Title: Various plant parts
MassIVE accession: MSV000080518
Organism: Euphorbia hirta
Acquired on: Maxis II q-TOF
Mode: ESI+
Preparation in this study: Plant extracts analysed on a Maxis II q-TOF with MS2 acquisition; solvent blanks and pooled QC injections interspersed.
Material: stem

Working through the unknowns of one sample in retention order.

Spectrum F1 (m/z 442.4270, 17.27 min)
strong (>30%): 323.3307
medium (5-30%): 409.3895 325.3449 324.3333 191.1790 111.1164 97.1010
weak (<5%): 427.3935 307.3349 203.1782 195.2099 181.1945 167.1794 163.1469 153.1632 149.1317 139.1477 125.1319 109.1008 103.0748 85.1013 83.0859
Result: Likely formula C27H52O3 ([M+NH4]+, ion C27H56NO3+). Confidence 0.78.
Peaks: 325.3449 C22H45O+ loss of C5H11NO2 | 323.3307 C22H43O+ loss of C5H13NO2 | 191.1790 C14H23+ | 125.1319 C9H17+ | 111.1164 C8H15+ | 97.1010 C7H13+

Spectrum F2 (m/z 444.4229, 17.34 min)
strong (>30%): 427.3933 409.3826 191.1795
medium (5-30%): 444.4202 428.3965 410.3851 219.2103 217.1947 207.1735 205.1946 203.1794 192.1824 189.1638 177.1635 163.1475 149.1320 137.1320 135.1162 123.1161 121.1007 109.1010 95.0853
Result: Tentative composition C30H54NO+. A better scan would help confirm this. Confidence 0.88.
Peaks: 444.4202 precursor | 427.3933 C30H51O+ loss of NH3 | 409.3826 C30H49+ loss of H2O + NH3 | 219.2103 C16H27+ | 217.1947 C16H25+ | 207.1735 C14H23O+ | 205.1946 C15H25+ | 203.1794 C15H23+ | 191.1795 C14H23+ | 189.1638 C14H21+ | 177.1635 C13H21+ | 163.1475 C12H19+ | 137.1320 C10H17+ | 135.1162 C10H15+ | 123.1161 C9H15+ | 121.1007 C9H13+ | 109.1010 C8H13+ | 95.0853 C7H11+

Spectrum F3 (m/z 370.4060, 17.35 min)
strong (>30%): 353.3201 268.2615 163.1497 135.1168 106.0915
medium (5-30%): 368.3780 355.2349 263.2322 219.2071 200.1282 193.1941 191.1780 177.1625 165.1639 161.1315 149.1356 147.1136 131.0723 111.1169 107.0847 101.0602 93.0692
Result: Fragments with one fitting formula: 165.1639 C12H21+, 161.1315 C12H17+, 135.1168 C10H15+, 111.1169 C8H15+, 107.0847 C8H11+, 101.0602 C5H9O2+, 93.0692 C7H9+. No confident formula. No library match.

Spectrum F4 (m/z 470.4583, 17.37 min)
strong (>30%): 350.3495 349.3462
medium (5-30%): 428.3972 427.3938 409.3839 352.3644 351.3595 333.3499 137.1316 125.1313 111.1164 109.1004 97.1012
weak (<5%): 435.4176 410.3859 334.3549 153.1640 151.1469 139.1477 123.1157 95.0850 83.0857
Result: Likely formula C29H56O3 ([M+NH4]+, ion C29H60NO3+). Some main peaks are unassigned, so the spectrum may be mixed.

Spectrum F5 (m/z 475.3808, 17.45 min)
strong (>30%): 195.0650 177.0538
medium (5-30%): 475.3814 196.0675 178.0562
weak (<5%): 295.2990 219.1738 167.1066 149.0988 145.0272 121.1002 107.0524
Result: [M+H]+ of C30H50O4; a weak lead is icosyl (E)-3-(4-hydroxy-3-methoxyphenyl)prop-2-enoate, CCCCCCCCCCCCCCCCCCCCOC(=O)C=Cc1ccc(O)c(OC)c1 or something close to it. Confidence 0.65.
Peaks: 475.3814 precursor | 195.0650 C10H11O4+ | 177.0538 C10H9O3+
Candidates for C30H50O4 [M+H]+, with the chance of each: icosyl (E)-3-(4-hydroxy-3-methoxyphenyl)prop-2-enoate, CCCCCCCCCCCCCCCCCCCCOC(=O)C=Cc1ccc(O)c(OC)c1, p=65% | not listed, p=35%

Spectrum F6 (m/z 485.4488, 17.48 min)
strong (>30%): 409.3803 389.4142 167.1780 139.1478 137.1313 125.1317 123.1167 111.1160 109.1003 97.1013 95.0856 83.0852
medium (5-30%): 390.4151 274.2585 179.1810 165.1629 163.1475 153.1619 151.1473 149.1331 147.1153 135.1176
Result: Fragments with one fitting formula: 167.1780 C12H23+, 165.1629 C12H21+, 163.1475 C12H19+, 151.1473 C11H19+, 139.1478 C10H19+, 135.1176 C10H15+, 125.1317 C9H17+, 123.1167 C9H15+, 111.1160 C8H15+, 109.1003 C8H13+, 97.1013 C7H13+, 95.0856 C7H11+, 83.0852 C6H11+. No confident formula. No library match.

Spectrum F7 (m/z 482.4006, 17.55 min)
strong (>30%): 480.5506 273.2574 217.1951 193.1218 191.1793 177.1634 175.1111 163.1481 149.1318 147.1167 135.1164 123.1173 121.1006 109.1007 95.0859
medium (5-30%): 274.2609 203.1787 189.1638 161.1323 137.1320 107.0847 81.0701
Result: Likely formula C32H48O2 ([M+NH4]+, ion C32H52NO2+). Confidence 0.82.
Peaks: 273.2574 C20H33+ | 217.1951 C16H25+ | 203.1787 C15H23+ | 193.1218 C12H17O2+ | 191.1793 C14H23+ | 189.1638 C14H21+ | 177.1634 C13H21+ | 175.1111 C12H15O+ | 163.1481 C12H19+ | 161.1323 C12H17+ | 147.1167 C11H15+ | 137.1320 C10H17+ | 135.1164 C10H15+ | 123.1173 C9H15+ | 121.1006 C9H13+ | 109.1007 C8H13+ | 107.0847 C8H11+ | 95.0859 C7H11+ | 81.0701 C6H9+

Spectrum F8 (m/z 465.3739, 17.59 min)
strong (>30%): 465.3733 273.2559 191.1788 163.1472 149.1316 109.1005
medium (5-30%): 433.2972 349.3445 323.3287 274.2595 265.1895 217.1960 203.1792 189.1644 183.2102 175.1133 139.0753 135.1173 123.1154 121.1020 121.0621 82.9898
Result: Tentative composition C32H49O2+. Confidence 0.82.
Peaks: 465.3733 precursor | 349.3445 C24H45O+ loss of C8H4O | 323.3287 C22H43O+ loss of C10H6O | 273.2559 C20H33+ loss of C12H16O2 | 217.1960 C16H25+ | 203.1792 C15H23+ | 191.1788 C14H23+ | 189.1644 C14H21+ | 183.2102 C13H27+ | 163.1472 C12H19+ | 139.0753 C8H11O2+ | 135.1173 C10H15+ | 123.1154 C9H15+ | 121.1020 C9H13+ | 109.1005 C8H13+

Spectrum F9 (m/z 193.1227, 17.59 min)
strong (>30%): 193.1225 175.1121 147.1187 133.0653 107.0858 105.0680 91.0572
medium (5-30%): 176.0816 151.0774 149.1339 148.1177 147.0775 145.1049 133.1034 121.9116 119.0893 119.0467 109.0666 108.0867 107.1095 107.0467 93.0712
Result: Tentative composition C12H17O2+. Possibly formed in the source.

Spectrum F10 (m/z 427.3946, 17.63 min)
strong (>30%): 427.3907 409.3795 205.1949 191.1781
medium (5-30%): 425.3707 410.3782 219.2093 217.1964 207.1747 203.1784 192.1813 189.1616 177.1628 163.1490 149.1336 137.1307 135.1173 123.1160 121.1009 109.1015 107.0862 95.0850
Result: Likely formula C30H50O ([M+H]+, ion C30H51O+). Confidence 0.86.
Peaks: 427.3907 precursor | 409.3795 C30H49+ loss of H2O | 219.2093 C16H27+ | 207.1747 C14H23O+ | 205.1949 C15H25+ | 203.1784 C15H23+ | 191.1781 C14H23+ | 177.1628 C13H21+ | 135.1173 C10H15+ | 123.1160 C9H15+ | 121.1009 C9H13+ | 109.1015 C8H13+ | 107.0862 C8H11+ | 95.0850 C7H11+

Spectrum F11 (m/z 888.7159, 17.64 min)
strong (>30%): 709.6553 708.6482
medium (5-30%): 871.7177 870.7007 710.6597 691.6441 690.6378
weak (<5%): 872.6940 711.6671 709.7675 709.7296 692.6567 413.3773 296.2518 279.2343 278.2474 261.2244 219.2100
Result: Likely the lipid HexCer 44:1;O5 (C50H97NO11, [M+H]+). Confidence 0.80.
Peaks: 870.7007 C50H96NO10+ loss of H2O | 708.6482 C44H86NO5+ loss of C6H12O6 | 690.6378 C44H84NO4+ loss of C6H14O7 | 413.3773 C29H49O+

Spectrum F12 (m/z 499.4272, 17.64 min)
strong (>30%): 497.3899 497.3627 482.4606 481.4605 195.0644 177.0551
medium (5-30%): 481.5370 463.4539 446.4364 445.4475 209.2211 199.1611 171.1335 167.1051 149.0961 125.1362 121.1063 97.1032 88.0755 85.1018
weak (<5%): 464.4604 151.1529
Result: Fragments with one fitting formula: 149.0961 C10H13O+, 88.0755 C4H10NO+, 85.1018 C6H13+. No confident formula. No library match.

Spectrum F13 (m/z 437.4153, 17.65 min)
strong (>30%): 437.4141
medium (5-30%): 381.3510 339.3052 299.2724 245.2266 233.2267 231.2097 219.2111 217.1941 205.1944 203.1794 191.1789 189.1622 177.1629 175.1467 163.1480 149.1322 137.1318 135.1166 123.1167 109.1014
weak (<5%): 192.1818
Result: Losses from the precursor: C4H8 to 381.3510. Candidate ion formulas, none certain: C32H53+, score 0.84. Under C32H53+: assigned ions: 381.3510 C28H45+, 339.3052 C25H39+, 299.2724 C22H35+, 245.2266 C18H29+, 233.2267 C17H29+, 231.2097 C17H27+, 219.2111 C16H27+, 217.1941 C16H25+, 205.1944 C15H25+, 203.1794 C15H23+, 191.1789 C14H23+, 189.1622 C14H21+, 177.1629 C13H21+, 175.1467 C13H19+, 163.1480 C12H19+, 137.1318 C10H17+, 135.1166 C10H15+, 123.1167 C9H15+, 109.1014 C8H13+. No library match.

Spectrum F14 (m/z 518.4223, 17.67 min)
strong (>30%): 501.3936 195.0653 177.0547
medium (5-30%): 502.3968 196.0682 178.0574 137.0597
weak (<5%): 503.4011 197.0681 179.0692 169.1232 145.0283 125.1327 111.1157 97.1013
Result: Likely formula C32H52O4 ([M+NH4]+, ion C32H56NO4+). Confidence 0.85.
Peaks: 501.3936 C32H53O4+ loss of NH3 | 195.0653 C10H11O4+ | 177.0547 C10H9O3+ | 137.0597 C8H9O2+
Candidates for C32H52O4 [M+NH4]+, with the chance of each: CCCCCCCCC=CCCCCCCCCCCCCOC(=O)C=Cc1ccc(O)c(OC)c1 (in silico), p=17% | not listed, p=83%

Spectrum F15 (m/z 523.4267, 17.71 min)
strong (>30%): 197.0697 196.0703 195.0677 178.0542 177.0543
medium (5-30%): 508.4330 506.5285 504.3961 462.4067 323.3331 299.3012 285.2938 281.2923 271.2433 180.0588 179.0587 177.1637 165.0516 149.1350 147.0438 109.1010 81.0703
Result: Fragments with one fitting formula: 109.1010 C8H13+, 81.0703 C6H9+. No confident formula. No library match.

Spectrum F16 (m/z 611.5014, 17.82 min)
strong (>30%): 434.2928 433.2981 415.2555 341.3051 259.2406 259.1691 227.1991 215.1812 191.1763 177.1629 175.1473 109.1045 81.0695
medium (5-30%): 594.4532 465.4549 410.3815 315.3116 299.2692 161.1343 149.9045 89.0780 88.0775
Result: Tentative composition C40H67O4+. A better scan would help confirm this. Some main peaks are unassigned, so the spectrum may be mixed.

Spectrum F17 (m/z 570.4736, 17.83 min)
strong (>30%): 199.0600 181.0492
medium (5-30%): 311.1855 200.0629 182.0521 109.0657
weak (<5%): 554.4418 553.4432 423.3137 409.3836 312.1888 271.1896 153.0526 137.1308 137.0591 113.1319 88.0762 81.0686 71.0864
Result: Likely formula C33H60O6 ([M+NH4]+, ion C33H64NO6+). Confidence 0.84.
Peaks: 311.1855 C17H27O5+ | 199.0600 C9H11O5+ | 181.0492 C9H9O4+
Candidates for C33H60O6 [M+NH4]+, with the chance of each: tris(2-ethylhexyl) cyclohexane-1,2,4-tricarboxylate, CCCCC(CC)COC(=O)C1CCC(C(=O)OCC(CC)CCCC)C(C(=O)OCC(CC)CCCC)C1, p=16% | tris(2-ethylhexyl) cyclohexane-1,2,3-tricarboxylate, CCCCC(CC)COC(=O)C1CCCC(C(=O)OCC(CC)CCCC)C1C(=O)OCC(CC)CCCC, p=10% | tris(2-ethylhexyl) cyclohexane-1,3,5-tricarboxylate, CCCCC(CC)COC(=O)C1CC(C(=O)OCC(CC)CCCC)CC(C(=O)OCC(CC)CCCC)C1, p=7% | trioctyl cyclohexane-1,3,5-tricarboxylate, CCCCCCCCOC(=O)C1CC(C(=O)OCCCCCCCC)CC(C(=O)OCCCCCCCC)C1, p=5% | tris(6-methylheptyl) cyclohexane-1,3,5-tricarboxylate, CC(C)CCCCCOC(=O)C1CC(C(=O)OCCCCCC(C)C)CC(C(=O)OCCCCCC(C)C)C1, p=4% | not listed, p=58%

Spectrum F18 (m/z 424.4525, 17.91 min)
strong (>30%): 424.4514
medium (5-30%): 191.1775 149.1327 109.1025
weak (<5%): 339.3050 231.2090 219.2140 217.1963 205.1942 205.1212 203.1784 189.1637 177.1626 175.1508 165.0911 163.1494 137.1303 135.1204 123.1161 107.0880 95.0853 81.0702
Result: Fragments with one fitting formula: 123.1161 C9H15+, 95.0853 C7H11+, 81.0702 C6H9+. No confident formula. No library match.

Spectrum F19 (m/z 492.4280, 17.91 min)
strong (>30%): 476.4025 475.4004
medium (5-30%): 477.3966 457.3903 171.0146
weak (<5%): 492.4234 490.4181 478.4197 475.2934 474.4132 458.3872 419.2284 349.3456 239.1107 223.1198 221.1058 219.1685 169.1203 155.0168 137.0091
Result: Losses from the precursor: NH3 to 475.4004. Candidate ion formulas, none certain: C27H58NO6+, score 0.75. Top candidate: [M+NH4]+ of C27H54O6. Under C27H58NO6+: assigned ions: 475.4004 C27H55O6+, 457.3903 C27H53O5+. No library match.

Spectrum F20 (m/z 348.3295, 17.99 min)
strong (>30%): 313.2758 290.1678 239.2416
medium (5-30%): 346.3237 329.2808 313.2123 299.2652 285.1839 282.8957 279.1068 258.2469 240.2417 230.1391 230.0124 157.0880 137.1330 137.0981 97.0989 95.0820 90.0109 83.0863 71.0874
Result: Fragments with one fitting formula: 137.1330 C10H17+, 83.0863 C6H11+. No confident formula. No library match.

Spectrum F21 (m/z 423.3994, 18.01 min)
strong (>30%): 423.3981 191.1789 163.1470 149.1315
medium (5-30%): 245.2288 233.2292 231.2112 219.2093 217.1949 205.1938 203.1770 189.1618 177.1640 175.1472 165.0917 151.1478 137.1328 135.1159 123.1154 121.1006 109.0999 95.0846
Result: Tentative composition C31H51+. Confidence 0.80.
Peaks: 423.3981 precursor | 231.2112 C17H27+ loss of C14H24 | 219.2093 C16H27+ | 217.1949 C16H25+ | 205.1938 C15H25+ | 191.1789 C14H23+ | 189.1618 C14H21+ | 177.1640 C13H21+ | 175.1472 C13H19+ | 163.1470 C12H19+ | 151.1478 C11H19+ | 137.1328 C10H17+ | 135.1159 C10H15+ | 123.1154 C9H15+ | 121.1006 C9H13+ | 109.0999 C8H13+ | 95.0846 C7H11+

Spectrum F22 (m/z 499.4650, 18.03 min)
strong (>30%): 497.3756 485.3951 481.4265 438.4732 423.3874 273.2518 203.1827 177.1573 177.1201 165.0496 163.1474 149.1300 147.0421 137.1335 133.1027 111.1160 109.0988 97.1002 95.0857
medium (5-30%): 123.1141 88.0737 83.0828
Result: Tentative composition C33H59N2O+. Another ion of the same compound would help confirm this. Some main peaks are unassigned, so the spectrum may be mixed.
